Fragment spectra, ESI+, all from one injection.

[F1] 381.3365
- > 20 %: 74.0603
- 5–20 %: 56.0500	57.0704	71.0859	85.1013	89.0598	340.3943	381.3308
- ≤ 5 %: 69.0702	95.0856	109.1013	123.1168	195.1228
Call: Ion formula probably C24H45O3+. This spectrum alone may not be enough to confirm it. Much of the strong signal is not assigned to this ion. RT 6.3 min.

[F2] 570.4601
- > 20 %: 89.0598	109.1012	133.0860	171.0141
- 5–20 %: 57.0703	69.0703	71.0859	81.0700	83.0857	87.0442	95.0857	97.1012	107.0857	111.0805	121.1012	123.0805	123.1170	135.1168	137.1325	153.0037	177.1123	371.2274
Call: Ion C29H64NO9+, likely [M+NH4]+ of C29H60O9; structure open. This scan alone may not settle the call. Estimated probability 0.75. RT 6.3 min.
Structure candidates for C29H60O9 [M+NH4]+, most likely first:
  0.19 CCCCCCCCCCCC(C)OCCOCCOCCOCCOCCOCCOCCOCCO
  0.10 CCCCCCCCCCCCCOCCOCCOCCOCCOCCOCCOCCOCCO
  0.03 CCCCCCCCCCC(CC)OCCOCCOCCOCCOCCOCCOCCOCCO (in silico)
  0.68 none of these

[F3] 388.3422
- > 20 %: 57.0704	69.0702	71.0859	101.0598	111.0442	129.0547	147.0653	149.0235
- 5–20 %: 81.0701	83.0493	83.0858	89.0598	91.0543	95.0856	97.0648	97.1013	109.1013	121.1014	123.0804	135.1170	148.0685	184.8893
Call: Ion C22H46NO4+, likely [M+NH4]+ of C22H42O4; structure open. Estimated probability 0.72. RT 6.4 min.
Structure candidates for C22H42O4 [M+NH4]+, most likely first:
  0.22 Di(2-ethylhexyl) adipate, CCCCC(CC)COC(=O)CCCCC(=O)OCC(CC)CCCC
  0.04 6-hexadecan-7-yloxy-6-oxohexanoic acid, CCCCCCCCCC(CCCCCC)OC(=O)CCCCC(=O)O
  0.04 dioctan-2-yl hexanedioate, CCCCCCC(C)OC(=O)CCCCC(=O)OC(C)CCCCCC
  0.70 none of these

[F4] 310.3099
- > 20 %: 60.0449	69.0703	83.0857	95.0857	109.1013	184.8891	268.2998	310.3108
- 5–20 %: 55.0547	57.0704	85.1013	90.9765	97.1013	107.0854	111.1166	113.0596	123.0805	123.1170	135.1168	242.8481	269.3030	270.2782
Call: Ion formula probably C20H40NO+. Estimated probability 0.56. RT 6.4 min.

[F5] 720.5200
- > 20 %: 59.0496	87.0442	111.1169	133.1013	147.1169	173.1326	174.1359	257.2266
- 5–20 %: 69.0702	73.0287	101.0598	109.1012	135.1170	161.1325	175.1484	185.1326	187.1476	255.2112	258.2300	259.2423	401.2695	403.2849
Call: Ion C45H70NO6+, likely [M+NH4]+ of C45H66O6; structure open. This scan alone may not settle the call. Estimated probability 0.82. RT 6.4 min.

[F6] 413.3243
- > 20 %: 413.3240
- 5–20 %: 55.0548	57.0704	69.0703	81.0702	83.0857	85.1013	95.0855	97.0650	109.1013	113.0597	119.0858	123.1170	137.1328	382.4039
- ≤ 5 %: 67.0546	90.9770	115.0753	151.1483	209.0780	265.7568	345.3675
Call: Tentatively 2-[2-[2-(2-tetradecoxyethoxy)ethoxy]ethoxy]ethanol, CCCCCCCCCCCCCCOCCOCCOCCOCCO or a related isomer (C22H46O5, [M+Na]+). Another ion of the same compound would help confirm this. Estimated probability 0.59. RT 6.4 min.

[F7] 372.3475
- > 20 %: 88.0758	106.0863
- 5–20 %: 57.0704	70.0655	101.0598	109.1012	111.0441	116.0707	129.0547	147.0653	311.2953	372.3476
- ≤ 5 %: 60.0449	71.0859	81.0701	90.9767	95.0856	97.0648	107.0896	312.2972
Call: [M+H]+ of C22H45NO3; probably N,N-bis(2-hydroxyethyl)octadecanamide, CCCCCCCCCCCCCCCCCC(=O)N(CCO)CCO or a near isomer. Class: Fatty Acyls. Estimated probability 0.72. RT 6.5 min.
Structure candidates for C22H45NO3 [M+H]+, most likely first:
  0.72 N,N-bis(2-hydroxyethyl)octadecanamide, CCCCCCCCCCCCCCCCCC(=O)N(CCO)CCO
  0.28 none of these

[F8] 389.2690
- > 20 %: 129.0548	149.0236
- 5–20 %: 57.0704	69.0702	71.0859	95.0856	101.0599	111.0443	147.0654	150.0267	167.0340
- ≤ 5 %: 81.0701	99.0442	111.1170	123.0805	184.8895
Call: Ion C24H37O4+, likely [M+H]+ of C24H36O4; structure open. Estimated probability 0.83. RT 6.6 min.
Structure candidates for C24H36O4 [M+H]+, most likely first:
  0.13 2-O-(2-cyclohexylethyl) 1-O-octyl benzene-1,2-dicarboxylate, CCCCCCCCOC(=O)c1ccccc1C(=O)OCCC1CCCCC1
  0.13 CCCCC(CC)COC(=O)c1ccccc1C(=O)OCCC1CCCCC1
  0.05 2-O-(2-ethylcyclohexyl) 1-O-octyl benzene-1,2-dicarboxylate, CCCCCCCCOC(=O)c1ccccc1C(=O)OC1CCCCC1CC
  0.69 none of these

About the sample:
Acquired on: Q Exactive
Method: no injection blank
Run type: blank
